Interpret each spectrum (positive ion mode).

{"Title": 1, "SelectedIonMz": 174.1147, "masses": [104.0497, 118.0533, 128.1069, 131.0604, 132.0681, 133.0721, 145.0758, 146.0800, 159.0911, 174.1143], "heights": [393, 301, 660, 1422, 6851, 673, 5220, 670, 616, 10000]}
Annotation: Neutral losses: C3H6 to 132.0681. Fragments with one fitting formula: 159.0911 C10H11N2+, 145.0758 C9H9N2+, 131.0604 C8H7N2+, 104.0497 C7H6N+. No confident formula. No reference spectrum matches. Retention time: 359 s.

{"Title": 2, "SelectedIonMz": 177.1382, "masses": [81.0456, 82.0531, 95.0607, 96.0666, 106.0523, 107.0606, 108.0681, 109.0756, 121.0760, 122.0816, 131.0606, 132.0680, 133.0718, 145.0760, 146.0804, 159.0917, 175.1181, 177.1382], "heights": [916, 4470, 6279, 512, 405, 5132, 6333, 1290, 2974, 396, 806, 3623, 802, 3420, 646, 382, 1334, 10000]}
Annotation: C11H17N2+; most likely C11H16N2 as [M+H]+. No structure assigned. Retention time: 399 s.
Chance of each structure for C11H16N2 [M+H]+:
  0.47 (Cyclohexylmethyl)pyrazine, c1cnc(CC2CCCCC2)cn1
  0.53 none of these
Peak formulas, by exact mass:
  177.1382 = precursor
  121.0760 = C7H9N2+ (C4H8 lost)
  109.0756 = C6H9N2+ (C5H8 lost)
  108.0681 = C6H8N2+•
  107.0606 = C6H7N2+ (C5H10 lost)
  95.0607 = C5H7N2+ (C6H10 lost)
  81.0456 = C4H5N2+ (C7H12 lost)

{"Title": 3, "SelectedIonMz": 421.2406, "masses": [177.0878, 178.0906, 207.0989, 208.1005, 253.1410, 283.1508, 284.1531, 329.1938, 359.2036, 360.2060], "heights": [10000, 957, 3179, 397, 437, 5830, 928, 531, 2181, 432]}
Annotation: [M+H]+ of C16H32N6O7, probably COCOCN(COC)c1nc(N(COC)COC)nc(N(COC)COC)n1. Class: Organonitrogen compounds. Retention time: 409 s.
Chance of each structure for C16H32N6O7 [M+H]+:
  0.75 COCOCN(COC)c1nc(N(COC)COC)nc(N(COC)COC)n1
  0.25 none of these
Peak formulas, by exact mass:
  359.2036 = C14H27N6O5+ from *CN(COC)c1nc(N(COC)COC)nc(N(COC)COC)n1
  329.1938 = C13H25N6O4+ (C3H8O3 lost)
  283.1508 = C10H23N2O7+
  207.0989 = C8H11N6O+

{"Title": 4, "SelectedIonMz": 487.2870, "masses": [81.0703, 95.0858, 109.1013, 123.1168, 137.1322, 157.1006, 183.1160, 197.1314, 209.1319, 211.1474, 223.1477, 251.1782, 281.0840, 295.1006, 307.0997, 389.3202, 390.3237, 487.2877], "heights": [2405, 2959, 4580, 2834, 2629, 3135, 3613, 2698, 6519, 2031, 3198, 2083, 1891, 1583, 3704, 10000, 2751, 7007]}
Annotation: Fragments with one fitting formula: 157.1006 C12H13+, 137.1322 C10H17+, 123.1168 C9H15+, 109.1013 C8H13+, 95.0858 C7H11+, 81.0703 C6H9+. Ranked ion formulas (unconfirmed): C29H43O4S+ (score 0.49, explains 92%). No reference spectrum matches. Retention time: 503 s.

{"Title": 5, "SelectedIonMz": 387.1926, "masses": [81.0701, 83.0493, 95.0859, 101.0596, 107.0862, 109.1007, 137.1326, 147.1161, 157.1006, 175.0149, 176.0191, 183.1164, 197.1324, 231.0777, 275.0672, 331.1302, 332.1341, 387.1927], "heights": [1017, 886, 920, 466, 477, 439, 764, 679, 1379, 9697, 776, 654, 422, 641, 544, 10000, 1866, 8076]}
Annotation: Tentative composition C19H32O6P+. Retention time: 508 s.
Chance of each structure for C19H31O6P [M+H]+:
  0.18 CC(C)(C)c1ccc(OP2(=O)OCC(CO)(CO)CO2)c(C(C)(C)C)c1 (in silico)
  0.82 none of these
Peak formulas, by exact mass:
  387.1927 = precursor
  331.1302 = C15H24O6P+ (C4H8 lost)
  275.0672 = C11H16O6P+
  231.0777 = C10H16O4P+
  197.1324 = C15H17+
  183.1164 = C14H15+
  175.0149 = C6H8O4P+
  157.1006 = C12H13+
  147.1161 = C11H15+
  137.1326 = C10H17+
  109.1007 = C8H13+
  107.0862 = C8H11+
  101.0596 = C5H9O2+
  95.0859 = C7H11+
  83.0493 = C5H7O+
  81.0701 = C6H9+

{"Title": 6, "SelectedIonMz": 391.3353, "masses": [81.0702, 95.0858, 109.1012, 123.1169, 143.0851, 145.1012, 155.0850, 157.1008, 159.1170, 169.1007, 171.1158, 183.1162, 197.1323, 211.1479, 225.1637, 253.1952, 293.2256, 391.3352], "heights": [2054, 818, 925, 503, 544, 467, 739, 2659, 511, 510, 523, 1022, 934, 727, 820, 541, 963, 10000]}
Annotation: Tentative composition C29H43+. Class: Steroids and steroid derivatives. Retention time: 716 s.
Peak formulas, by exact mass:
  391.3352 = precursor
  293.2256 = C22H29+ (C7H14 lost)
  253.1952 = C19H25+
  225.1637 = C17H21+
  211.1479 = C16H19+
  197.1323 = C15H17+
  183.1162 = C14H15+
  171.1158 = C13H15+
  169.1007 = C13H13+
  159.1170 = C12H15+
  157.1008 = C12H13+
  155.0850 = C12H11+
  145.1012 = C11H13+
  143.0851 = C11H11+
  123.1169 = C9H15+
  109.1012 = C8H13+
  95.0858 = C7H11+
  81.0702 = C6H9+

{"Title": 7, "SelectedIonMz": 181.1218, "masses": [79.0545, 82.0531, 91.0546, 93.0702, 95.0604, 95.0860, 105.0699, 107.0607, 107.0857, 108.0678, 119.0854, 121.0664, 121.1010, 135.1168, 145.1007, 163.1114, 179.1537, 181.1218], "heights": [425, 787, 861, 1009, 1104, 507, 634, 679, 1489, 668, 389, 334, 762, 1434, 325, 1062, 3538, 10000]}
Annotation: C11H17O2+; most likely C11H16O2 as [M+H]+. No structure assigned. Retention time: 424 s.
Chance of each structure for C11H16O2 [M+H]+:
  0.48 Dihydroactinidiolide, CC1(C)CCCC2(C)OC(=O)C=C12
  0.52 none of these
Peak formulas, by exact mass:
  181.1218 = precursor
  163.1114 = C11H15O+ (H2O lost)
  145.1007 = C11H13+ (2 H2O lost)
  135.1168 = C10H15+ (CH2O2 lost)
  121.1010 = C9H13+ (C2H4O2 lost)
  119.0854 = C9H11+ (C2H6O2 lost)
  107.0857 = C8H11+ (C3H6O2 lost)
  105.0699 = C8H9+ (C3H8O2 lost)
  95.0860 = C7H11+ (C4H6O2 lost)
  93.0702 = C7H9+ (C4H8O2 lost)
  91.0546 = C7H7+ (C4H10O2 lost)
  79.0545 = C6H7+

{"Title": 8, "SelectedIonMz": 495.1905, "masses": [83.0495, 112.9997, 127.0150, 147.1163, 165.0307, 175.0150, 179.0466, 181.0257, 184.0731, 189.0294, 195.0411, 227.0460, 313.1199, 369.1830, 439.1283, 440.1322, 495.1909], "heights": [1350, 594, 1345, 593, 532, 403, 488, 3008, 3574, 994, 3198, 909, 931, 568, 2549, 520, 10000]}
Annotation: Neutral losses: C4H8 to 439.1283. Fragments with one fitting formula: 147.1163 C11H15+, 83.0495 C5H7O+. No confident formula. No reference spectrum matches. Retention time: 525 s.

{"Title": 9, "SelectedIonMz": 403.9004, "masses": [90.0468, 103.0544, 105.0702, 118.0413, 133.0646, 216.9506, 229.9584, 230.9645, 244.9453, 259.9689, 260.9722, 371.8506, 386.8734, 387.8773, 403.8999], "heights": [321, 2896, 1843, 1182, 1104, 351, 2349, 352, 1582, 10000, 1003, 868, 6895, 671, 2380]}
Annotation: Likely inorganic or metal-containing ion. Retention time: 367 s.

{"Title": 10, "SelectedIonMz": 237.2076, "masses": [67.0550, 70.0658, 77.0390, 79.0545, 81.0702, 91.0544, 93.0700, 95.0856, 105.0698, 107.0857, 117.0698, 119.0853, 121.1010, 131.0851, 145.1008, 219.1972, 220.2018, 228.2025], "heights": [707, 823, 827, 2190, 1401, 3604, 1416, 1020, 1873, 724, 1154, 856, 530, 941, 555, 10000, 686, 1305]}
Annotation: Neutral losses: H2O to 219.1972. Fragments with one fitting formula: 70.0658 C4H8N+. No confident formula. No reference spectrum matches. Retention time: 531 s.

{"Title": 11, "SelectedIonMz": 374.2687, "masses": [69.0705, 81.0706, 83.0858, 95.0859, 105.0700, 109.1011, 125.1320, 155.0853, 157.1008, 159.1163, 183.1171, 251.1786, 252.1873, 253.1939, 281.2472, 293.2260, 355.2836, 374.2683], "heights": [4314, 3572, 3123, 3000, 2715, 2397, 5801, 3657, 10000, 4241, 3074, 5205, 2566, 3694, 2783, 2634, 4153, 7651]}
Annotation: The ion is C23H36NO3+. A better scan would help confirm this. Retention time: 672 s.
Peak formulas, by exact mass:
  374.2683 = precursor
  293.2260 = C22H29+ (CH7NO3 lost)
  281.2472 = C18H33O2+ (C5H3NO lost)
  253.1939 = C19H25+
  252.1873 = C19H24+•
  183.1171 = C14H15+
  159.1163 = C12H15+
  157.1008 = C12H13+
  155.0853 = C12H11+
  125.1320 = C9H17+
  109.1011 = C8H13+
  105.0700 = C8H9+
  95.0859 = C7H11+
  83.0858 = C6H11+
  81.0706 = C6H9+
  69.0705 = C5H9+

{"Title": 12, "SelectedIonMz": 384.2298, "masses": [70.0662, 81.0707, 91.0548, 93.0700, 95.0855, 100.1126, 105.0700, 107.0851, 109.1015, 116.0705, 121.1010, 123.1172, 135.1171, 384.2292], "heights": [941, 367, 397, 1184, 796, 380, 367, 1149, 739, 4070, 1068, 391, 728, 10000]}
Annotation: Fragments with one fitting formula: 135.1171 C10H15+, 123.1172 C9H15+, 121.1010 C9H13+, 116.0705 C5H10NO2+, 109.1015 C8H13+, 107.0851 C8H11+, 105.0700 C8H9+, 100.1126 C6H14N+, 95.0855 C7H11+, 93.0700 C7H9+, 91.0548 C7H7+, 81.0707 C6H9+. Ranked ion formulas (unconfirmed): C20H35NO4P+ (score 0.28, explains 92%). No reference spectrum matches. Retention time: 691 s.

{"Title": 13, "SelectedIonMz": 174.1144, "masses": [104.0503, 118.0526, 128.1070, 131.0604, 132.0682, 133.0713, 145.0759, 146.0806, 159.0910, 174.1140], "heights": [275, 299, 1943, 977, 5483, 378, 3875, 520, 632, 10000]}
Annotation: Neutral losses: C3H6 to 132.0682. Fragments with one fitting formula: 159.0910 C10H11N2+, 145.0759 C9H9N2+, 131.0604 C8H7N2+, 128.1070 C7H14NO+, 104.0503 C7H6N+. No confident formula. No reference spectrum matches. Retention time: 321 s.

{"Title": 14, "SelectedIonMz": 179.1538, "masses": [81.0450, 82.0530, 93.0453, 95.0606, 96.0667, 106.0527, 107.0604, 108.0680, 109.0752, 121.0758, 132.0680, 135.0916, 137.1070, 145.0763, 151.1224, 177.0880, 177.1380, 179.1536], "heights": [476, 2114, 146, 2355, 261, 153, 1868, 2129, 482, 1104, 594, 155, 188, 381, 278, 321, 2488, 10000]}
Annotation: C11H19N2+; most likely C11H18N2 as [M+H]+. No structure assigned. Retention time: 398 s.
Chance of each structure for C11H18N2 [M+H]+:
  0.05 2-heptylpyrazine, CCCCCCCc1cnccn1
  0.05 2-[(E)-oct-1-enyl]-1H-imidazole, CCCCCCC=Cc1ncc[nH]1
  0.90 none of these
Peak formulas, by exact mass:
  179.1536 = precursor
  151.1224 = C9H15N2+ (C2H4 lost)
  137.1070 = C8H13N2+ (C3H6 lost)
  135.0916 = C8H11N2+ (C3H8 lost)
  121.0758 = C7H9N2+ (C4H10 lost)
  109.0752 = C6H9N2+ (C5H10 lost)
  108.0680 = C6H8N2+•
  107.0604 = C6H7N2+ (C5H12 lost)
  95.0606 = C5H7N2+ (C6H12 lost)
  93.0453 = C5H5N2+ (C6H14 lost)
  81.0450 = C4H5N2+ (C7H14 lost)

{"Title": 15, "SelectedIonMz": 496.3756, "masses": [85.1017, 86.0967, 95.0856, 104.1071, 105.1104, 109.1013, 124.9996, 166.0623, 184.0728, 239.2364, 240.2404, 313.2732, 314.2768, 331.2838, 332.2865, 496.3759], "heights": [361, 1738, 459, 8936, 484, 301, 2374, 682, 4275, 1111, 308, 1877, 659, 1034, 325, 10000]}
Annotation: Probably LPC O-17:0, C25H54NO6P, as [M+H]+. Retention time: 687 s.
Peak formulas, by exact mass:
  496.3759 = precursor
  313.2732 = C19H37O3+
  239.2364 = C16H31O+
  184.0728 = C5H15NO4P+
  166.0623 = C5H13NO3P+
  124.9996 = C2H6O4P+
  104.1071 = C5H14NO+
  95.0856 = C7H11+
  86.0967 = C5H12N+
  85.1017 = C6H13+

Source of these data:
Species: Lamellodysidea (sponge)
Run details: setting: Solomon Islands; method: C18 reversed phase, positive ESI, Bruker ImpactII Qq-TOF; extract: dichloromethane-methanol (1:1); material: frozen sponge tissue
Dataset: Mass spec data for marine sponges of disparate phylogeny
